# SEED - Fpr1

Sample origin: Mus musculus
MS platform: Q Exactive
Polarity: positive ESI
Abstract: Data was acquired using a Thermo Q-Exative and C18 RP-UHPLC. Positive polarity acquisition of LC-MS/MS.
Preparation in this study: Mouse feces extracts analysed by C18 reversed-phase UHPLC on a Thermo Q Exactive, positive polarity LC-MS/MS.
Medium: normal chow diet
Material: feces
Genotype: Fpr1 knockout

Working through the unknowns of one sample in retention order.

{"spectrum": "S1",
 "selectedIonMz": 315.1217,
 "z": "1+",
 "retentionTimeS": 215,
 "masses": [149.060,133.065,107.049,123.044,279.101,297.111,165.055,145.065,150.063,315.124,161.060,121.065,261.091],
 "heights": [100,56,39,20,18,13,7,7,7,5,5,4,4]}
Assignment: Likely formula C18H18O5 ([M+H]+, ion C18H19O5+).
Possible structures for C18H18O5 [M+H]+ (probability): 4-Hydroxyenterolactone, O=C1OCC(Cc2cccc(O)c2)C1Cc1ccc(O)c(O)c1: 0.23; 4'-Hydroxyenterolactone, O=C1OCC(Cc2ccc(O)c(O)c2)C1Cc1cccc(O)c1: 0.20; 5-Hydroxyenterolactone, O=C1OCC(Cc2cccc(O)c2)C1Cc1cc(O)cc(O)c1: 0.06; 2'-Hydroxyenterolactone, O=C1OCC(Cc2cccc(O)c2O)C1Cc1cccc(O)c1: 0.05; none of these: 0.46
Peak assignments: 107.049 C7H7O+; 121.065 C8H9O+; 123.044 C7H7O2+; 133.065 C9H9O+; 145.065 C10H9O+; 149.060 C9H9O2+; 161.060 C10H9O2+; 165.055 C9H9O3+; 279.101 C18H15O3+ (2 H2O lost); 297.111 C18H17O4+ (H2O lost); 315.124 C18H19O5+ precursor

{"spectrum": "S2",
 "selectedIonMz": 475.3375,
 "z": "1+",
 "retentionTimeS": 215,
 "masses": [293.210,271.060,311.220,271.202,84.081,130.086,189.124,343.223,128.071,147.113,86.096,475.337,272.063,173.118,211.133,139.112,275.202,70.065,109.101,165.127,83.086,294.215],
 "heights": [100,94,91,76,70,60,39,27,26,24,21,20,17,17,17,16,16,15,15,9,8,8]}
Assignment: Ion formula probably C24H47N2O7+.
Peak assignments: 70.065 C4H8N+; 83.086 C6H11+; 84.081 C5H10N+; 86.096 C5H12N+; 109.101 C8H13+; 128.071 C6H10NO2+; 130.086 C6H12NO2+; 139.112 C9H15O+; 147.113 C6H15N2O2+; 165.127 C11H17O+; 173.118 C9H17O3+; 189.124 C8H17N2O3+; 211.133 C12H19O3+; 271.202 C14H27N2O3+; 311.220 C18H31O4+; 343.223 C17H31N2O5+; 475.337 C24H47N2O7+ precursor

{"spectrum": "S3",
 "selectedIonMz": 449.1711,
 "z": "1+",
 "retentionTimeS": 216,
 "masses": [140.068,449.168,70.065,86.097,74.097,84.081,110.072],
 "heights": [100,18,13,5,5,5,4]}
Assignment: Likely formula C20H30N2O6S ([M+Na]+, ion C20H30N2NaO6S+). This ion alone may not settle the call.
Peak assignments: 70.065 C4H8N+; 74.097 C4H12N+; 84.081 C5H10N+; 86.097 C5H12N+; 140.068 C5H11NNaO2+; 449.168 C20H30N2NaO6S+ precursor

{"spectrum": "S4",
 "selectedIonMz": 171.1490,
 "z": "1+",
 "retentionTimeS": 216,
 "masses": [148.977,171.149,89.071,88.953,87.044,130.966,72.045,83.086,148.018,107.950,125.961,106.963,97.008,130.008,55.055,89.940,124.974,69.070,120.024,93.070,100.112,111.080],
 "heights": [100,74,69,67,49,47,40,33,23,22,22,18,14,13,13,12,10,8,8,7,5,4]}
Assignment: Likely formula C9H18N2O ([M+H]+, ion C9H19N2O+). Much of the strong signal is not assigned to this ion.

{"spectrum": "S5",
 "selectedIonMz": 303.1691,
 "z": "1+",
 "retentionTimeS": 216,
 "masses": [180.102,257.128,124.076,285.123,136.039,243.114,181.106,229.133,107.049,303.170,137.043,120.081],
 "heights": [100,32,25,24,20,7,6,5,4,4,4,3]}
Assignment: Ion formula probably C17H23N2O3+.
Peak assignments: 107.049 C7H7O+; 124.076 C7H10NO+; 136.039 C7H6NO2+; 180.102 C10H14NO2+; 229.133 C14H17N2O+ (C3H6O2 lost); 243.114 C14H15N2O2+ (C3H8O lost); 257.128 C15H17N2O2+ (C2H6O lost); 303.170 C17H23N2O3+ precursor

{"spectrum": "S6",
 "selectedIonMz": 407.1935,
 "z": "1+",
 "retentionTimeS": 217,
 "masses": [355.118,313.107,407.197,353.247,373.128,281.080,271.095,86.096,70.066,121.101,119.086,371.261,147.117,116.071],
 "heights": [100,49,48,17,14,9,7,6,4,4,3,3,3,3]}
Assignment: Ion formula probably C22H28N2NaO4+. This ion alone may not settle the call. Much of the strong signal is not assigned to this ion.

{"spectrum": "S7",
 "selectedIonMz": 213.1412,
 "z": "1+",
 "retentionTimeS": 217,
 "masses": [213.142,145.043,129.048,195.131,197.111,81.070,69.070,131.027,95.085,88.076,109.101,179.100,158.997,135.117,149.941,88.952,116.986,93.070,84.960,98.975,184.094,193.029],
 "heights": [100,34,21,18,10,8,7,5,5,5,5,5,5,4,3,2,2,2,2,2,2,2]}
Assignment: Losses from the precursor: H2O to 195.131. Small ions: 135.117 C10H15+, 109.101 C8H13+, 95.085 C7H11+, 93.070 C7H9+, 81.070 C6H9+, 69.070 C5H9+.

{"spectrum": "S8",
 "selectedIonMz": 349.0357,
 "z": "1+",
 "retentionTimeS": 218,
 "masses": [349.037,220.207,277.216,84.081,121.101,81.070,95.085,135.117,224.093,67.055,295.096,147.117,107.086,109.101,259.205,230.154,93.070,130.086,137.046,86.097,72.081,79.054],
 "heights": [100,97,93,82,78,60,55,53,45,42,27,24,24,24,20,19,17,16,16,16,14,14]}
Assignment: Ion formula probably C12H14KN4O4S+. Likely class: Benzene and substituted derivatives. This ion alone may not settle the call.
Peak assignments: 67.055 C5H7+; 72.081 C4H10N+; 79.054 C6H7+; 81.070 C6H9+; 84.081 C5H10N+; 93.070 C7H9+; 95.085 C7H11+; 107.086 C8H11+; 109.101 C8H13+; 121.101 C9H13+; 130.086 C6H12NO2+; 137.046 C5H5N4O+; 224.093 C11H14NO4+; 349.037 C12H14KN4O4S+ precursor

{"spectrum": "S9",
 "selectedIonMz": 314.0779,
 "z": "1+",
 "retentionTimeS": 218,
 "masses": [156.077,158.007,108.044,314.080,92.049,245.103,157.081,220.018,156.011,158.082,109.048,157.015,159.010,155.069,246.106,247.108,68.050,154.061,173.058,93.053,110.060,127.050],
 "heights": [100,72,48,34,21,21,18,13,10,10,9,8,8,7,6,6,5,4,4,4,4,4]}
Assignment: Small ions: 158.082 C7H12NO3+, 156.077 C6H10N3O2+, 108.044 C6H6NO+, 92.049 C6H6N+.

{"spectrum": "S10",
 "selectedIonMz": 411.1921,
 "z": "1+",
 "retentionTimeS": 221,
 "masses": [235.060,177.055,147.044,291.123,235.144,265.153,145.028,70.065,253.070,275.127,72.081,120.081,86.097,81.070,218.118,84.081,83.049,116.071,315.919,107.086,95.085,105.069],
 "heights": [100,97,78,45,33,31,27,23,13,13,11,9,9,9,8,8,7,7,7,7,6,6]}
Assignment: Tentatively COc1cc(C=CC(=O)NCCCCNC(=O)C=Cc2ccc(O)cc2)ccc1O (C23H26N2O5, [M+H]+). This scan alone may not settle the call.
Possible structures for C23H26N2O5 [M+H]+ (probability): COc1cc(C=CC(=O)NCCCCNC(=O)C=Cc2ccc(O)cc2)ccc1O: 0.54; Coumaroyl feruloylputrescine, COc1cc(C=CC(=O)N(CCCCN)C(=O)C=Cc2ccc(O)cc2)ccc1O: 0.03; none of these: 0.43
Peak assignments: 70.065 C4H8N+; 72.081 C4H10N+; 81.070 C6H9+; 83.049 C5H7O+; 84.081 C5H10N+; 86.097 C5H12N+; 95.085 C7H11+; 107.086 C8H11+; 116.071 C5H10NO2+; 120.081 C8H10N+; 145.028 C9H5O2+; 147.044 C9H7O2+; 177.055 C10H9O3+; 218.118 C13H16NO2+; 235.060 C12H11O5+; 235.144 C13H19N2O2+; 265.153 C14H21N2O3+; 275.127 C16H19O4+; 291.123 C16H19O5+

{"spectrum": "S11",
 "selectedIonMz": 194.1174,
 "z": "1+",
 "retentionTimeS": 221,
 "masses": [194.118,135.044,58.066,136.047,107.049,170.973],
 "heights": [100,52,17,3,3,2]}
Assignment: Tentatively (4-carboxyphenyl)methyl-trimethylazanium, C[N+](C)(C)Cc1ccc(C(=O)O)cc1 (C11H16NO2, [M]+).
Possible structures for C11H16NO2 [M]+ (probability): (4-carboxyphenyl)methyl-trimethylazanium, C[N+](C)(C)Cc1ccc(C(=O)O)cc1: 0.57; (3-carboxyphenyl)methyl-trimethylazanium, C[N+](C)(C)Cc1cccc(C(=O)O)c1: 0.06; none of these: 0.37
Peak assignments: 58.066 C3H8N+; 107.049 C7H7O+ (C4H9NO lost); 135.044 C8H7O2+ (C3H9N lost); 194.118 C11H16NO2+ precursor

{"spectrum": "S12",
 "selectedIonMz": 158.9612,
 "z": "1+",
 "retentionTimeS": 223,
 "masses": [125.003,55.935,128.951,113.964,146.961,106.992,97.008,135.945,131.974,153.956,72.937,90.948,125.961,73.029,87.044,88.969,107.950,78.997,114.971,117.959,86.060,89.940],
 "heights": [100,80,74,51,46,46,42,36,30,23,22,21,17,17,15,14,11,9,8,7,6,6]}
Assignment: Likely inorganic or metal-containing ion.

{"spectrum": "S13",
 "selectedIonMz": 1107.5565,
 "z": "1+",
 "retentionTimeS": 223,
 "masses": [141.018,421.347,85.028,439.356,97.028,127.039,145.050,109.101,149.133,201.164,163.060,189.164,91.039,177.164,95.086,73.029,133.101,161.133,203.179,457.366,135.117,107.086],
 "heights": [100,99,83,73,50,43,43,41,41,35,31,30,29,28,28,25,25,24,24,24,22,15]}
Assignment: [M+H]+ of C53H86O24; a weak lead is CC1(C)CC2C3=CCC4C5(C)CCC(OC6OC(C(=O)O)C(O)C(O)C6OC6OC(CO)C(O)C(O)C6OC6OC(CO)C(O)C(O)C6O)C(C)(CO)C5CCC4(C)C3(C)CCC2(C)C(OC2OCC(O)C(O)C2O)C1O or something close to it. Likely class: Prenol lipids.
Possible structures for C53H86O24 [M+H]+ (probability): Soyasaponin A2, CC1(C)CC2C3=CCC4C5(C)CCC(OC6OC(C(=O)O)C(O)C(O)C6OC6OC(CO)C(O)C(O)C6O)C(C)(CO)C5CCC4(C)C3(C)CCC2(C)C(OC2OCC(O)C(OC3OC(CO)C(O)C(O)C3O)C2O)C1O: 0.30; CC1(C)CC2C3=CCC4C5(C)CCC(OC6OC(C(=O)O)C(O)C(O)C6OC6OC(CO)C(O)C(O)C6O)C(C)(CO)C5CCC4(C)C3(C)CCC2(C)C(OC2OCC(O)C(O)C2OC2OC(CO)C(O)C(O)C2O)C1O: 0.12; CC1(C)CC2C3=CCC4C5(C)CCC(OC6OC(C(=O)O)C(O)C(O)C6OC6OC(CO)C(O)C(O)C6OC6OC(CO)C(O)C(O)C6O)C(C)(CO)C5CCC4(C)C3(C)CCC2(C)C(OC2OCC(O)C(O)C2O)C1O: 0.06; CC1(C)CC(O)C2(CO)C(O)CC3(C)C(=CCC4C5(C)CCC(OC6OC(C(=O)O)C(O)C(OC7OCC(O)C(O)C7OC7OC(CO)C(O)C(O)C7O)C6OC6OC(CO)C(O)C(O)C6O)C(C)(C)C5CCC43C)C2C1: 0.06; none of these: 0.46
Peak assignments: 73.029 C3H5O2+; 85.028 C4H5O2+; 91.039 C3H7O3+; 95.086 C7H11+; 97.028 C5H5O2+; 107.086 C8H11+; 109.101 C8H13+; 127.039 C6H7O3+; 133.101 C10H13+; 135.117 C10H15+; 141.018 C6H5O4+; 145.050 C6H9O4+; 149.133 C11H17+; 161.133 C12H17+; 163.060 C6H11O5+; 177.164 C13H21+; 189.164 C14H21+; 201.164 C15H21+; 203.179 C15H23+; 421.347 C30H45O+; 439.356 C30H47O2+; 457.366 C30H49O3+

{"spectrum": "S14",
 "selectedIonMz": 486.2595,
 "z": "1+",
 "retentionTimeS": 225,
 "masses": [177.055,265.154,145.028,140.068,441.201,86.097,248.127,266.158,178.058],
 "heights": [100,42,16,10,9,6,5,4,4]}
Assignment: Small ions: 86.097 C5H12N+. Formula candidates: C26H36N3O6+ (score 0.33, explains 81%).

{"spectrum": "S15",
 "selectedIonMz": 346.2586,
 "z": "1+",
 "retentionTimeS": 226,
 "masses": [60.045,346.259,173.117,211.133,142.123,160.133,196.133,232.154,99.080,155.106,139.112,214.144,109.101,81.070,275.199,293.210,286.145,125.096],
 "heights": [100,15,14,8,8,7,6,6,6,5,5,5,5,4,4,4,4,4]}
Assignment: Composition C18H36NO5+; not identified further. This scan alone may not settle the call.
Peak assignments: 99.080 C6H11O+; 109.101 C8H13+; 139.112 C9H15O+; 155.106 C9H15O2+; 160.133 C8H18NO2+; 173.117 C9H17O3+; 214.144 C11H20NO3+; 232.154 C11H22NO4+; 346.259 C18H36NO5+ precursor

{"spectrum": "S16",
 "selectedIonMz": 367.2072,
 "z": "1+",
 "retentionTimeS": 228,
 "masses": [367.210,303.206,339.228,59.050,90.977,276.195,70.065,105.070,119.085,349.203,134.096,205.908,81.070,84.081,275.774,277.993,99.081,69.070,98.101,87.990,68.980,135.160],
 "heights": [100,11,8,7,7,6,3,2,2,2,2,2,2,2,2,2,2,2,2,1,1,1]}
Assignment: Small ions: 134.096 C9H12N+, 119.085 C9H11+, 105.070 C8H9+, 99.081 C6H11O+, 84.081 C5H10N+, 81.070 C6H9+, 70.065 C4H8N+, 69.070 C5H9+, 59.050 C3H7O+. Often a marker: 84.081 (lysine or pipecolate immonium), 70.065 (proline immonium); isomers are possible.

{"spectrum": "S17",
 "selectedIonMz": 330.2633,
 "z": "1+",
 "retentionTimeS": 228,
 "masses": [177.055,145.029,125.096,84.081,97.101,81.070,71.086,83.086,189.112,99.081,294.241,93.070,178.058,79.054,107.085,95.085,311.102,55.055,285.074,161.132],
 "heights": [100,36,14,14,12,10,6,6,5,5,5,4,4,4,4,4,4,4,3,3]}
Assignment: Ion formula probably C18H36NO4+.

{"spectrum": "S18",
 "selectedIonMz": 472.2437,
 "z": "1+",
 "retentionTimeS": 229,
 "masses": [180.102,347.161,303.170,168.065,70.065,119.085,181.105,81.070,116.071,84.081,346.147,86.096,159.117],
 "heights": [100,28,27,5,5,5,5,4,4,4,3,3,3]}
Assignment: Ion formula probably C25H34N3O6+. This spectrum alone may not be enough to confirm it.
Possible structures for C25H33N3O6 [M+H]+ (probability): O=C(C=Cc1ccc(O)c(O)c1)NCCCCNCCCNC(=O)CCc1ccc(O)c(O)c1: 0.12; NCCCCN(CCCNC(=O)CCc1ccc(O)c(O)c1)C(=O)C=Cc1ccc(O)c(O)c1 (in silico): 0.03; none of these: 0.85
Peak assignments: 70.065 C4H8N+; 119.085 C9H11+; 168.065 C8H10NO3+; 180.102 C10H14NO2+; 303.170 C17H23N2O3+; 347.161 C18H23N2O5+

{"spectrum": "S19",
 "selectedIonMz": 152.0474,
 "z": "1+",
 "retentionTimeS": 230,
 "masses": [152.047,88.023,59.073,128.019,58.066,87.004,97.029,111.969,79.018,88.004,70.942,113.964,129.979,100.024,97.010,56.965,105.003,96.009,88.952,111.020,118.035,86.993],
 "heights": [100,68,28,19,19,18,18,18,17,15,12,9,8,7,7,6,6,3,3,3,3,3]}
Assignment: Ion formula probably C6H11KNO+. This ion alone may not settle the call.

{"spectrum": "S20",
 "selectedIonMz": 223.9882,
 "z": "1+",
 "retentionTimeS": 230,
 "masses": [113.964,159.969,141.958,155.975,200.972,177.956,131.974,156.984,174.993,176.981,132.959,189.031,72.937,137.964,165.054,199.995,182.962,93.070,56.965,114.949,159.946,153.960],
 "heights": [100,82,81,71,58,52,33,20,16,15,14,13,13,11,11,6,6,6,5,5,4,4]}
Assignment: Likely inorganic or metal-containing ion.

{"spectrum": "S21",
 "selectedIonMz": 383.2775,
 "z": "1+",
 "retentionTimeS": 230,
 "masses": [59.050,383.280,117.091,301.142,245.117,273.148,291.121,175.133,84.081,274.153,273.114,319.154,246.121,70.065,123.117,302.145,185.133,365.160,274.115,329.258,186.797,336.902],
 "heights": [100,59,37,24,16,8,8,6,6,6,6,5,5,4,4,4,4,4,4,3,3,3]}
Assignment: Small ions: 84.081 C5H10N+, 59.050 C3H7O+. Formula candidates: C22H39O5+ (score 0.10, explains 37%).

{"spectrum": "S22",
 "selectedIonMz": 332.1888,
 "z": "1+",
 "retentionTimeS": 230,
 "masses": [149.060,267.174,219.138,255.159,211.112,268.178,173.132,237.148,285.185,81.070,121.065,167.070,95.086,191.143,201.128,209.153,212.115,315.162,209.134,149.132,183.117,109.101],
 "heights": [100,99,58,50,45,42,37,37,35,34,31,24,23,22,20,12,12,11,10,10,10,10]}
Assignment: Ion formula probably C16H30NO4S+. This scan alone may not settle the call.
Peak assignments: 81.070 C6H9+; 95.086 C7H11+; 109.101 C8H13+; 121.065 C8H9O+; 149.060 C9H9O2+; 149.132 C11H17+; 167.070 C9H11O3+; 173.132 C13H17+; 183.117 C14H15+; 191.143 C13H19O+; 201.128 C14H17O+; 209.153 C13H21O2+; 219.138 C14H19O2+; 237.148 C14H21O3+ (C2H9NOS lost); 255.159 C14H23O4+ (C2H7NS lost); 315.162 C16H27O4S+ (NH3 lost)
